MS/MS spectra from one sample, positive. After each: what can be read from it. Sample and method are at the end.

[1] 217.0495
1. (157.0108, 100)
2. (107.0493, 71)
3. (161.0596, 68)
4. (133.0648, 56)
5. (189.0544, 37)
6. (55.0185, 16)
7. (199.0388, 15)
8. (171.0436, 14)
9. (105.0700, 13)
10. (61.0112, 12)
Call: Low-mass fragments fit 107.0493 C7H7O+. Formula: undetermined. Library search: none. Retention 1.8 min.

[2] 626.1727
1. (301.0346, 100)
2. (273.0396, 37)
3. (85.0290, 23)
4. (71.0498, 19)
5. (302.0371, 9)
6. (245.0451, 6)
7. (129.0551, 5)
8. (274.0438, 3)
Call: Low-mass fragments fit 85.0290 C4H5O2+. Formula: undetermined. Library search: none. Retention 1.9 min.

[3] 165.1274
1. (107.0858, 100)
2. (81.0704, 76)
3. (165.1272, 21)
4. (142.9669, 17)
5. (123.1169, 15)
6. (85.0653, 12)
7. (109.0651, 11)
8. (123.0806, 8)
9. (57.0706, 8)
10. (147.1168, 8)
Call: Low-mass fragments fit 147.1168 C11H15+, 123.1169 C9H15+, 123.0806 C8H11O+, 109.0651 C7H9O+, 107.0858 C8H11+, 85.0653 C5H9O+, 81.0704 C6H9+. Formula: undetermined. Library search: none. Retention 1.9 min.

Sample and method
Sample origin: Euphorbiaceae
Instrument: Q-Exactive Plus
Preparation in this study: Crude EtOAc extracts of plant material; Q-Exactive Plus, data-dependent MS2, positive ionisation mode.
Method: Q-Exactive Plus, ddMS2, positive mode
Material: plant crude extract
Setting: New Caledonia
Extract: ethyl acetate
Data set: New Caledonian Euphorbiaceae part1
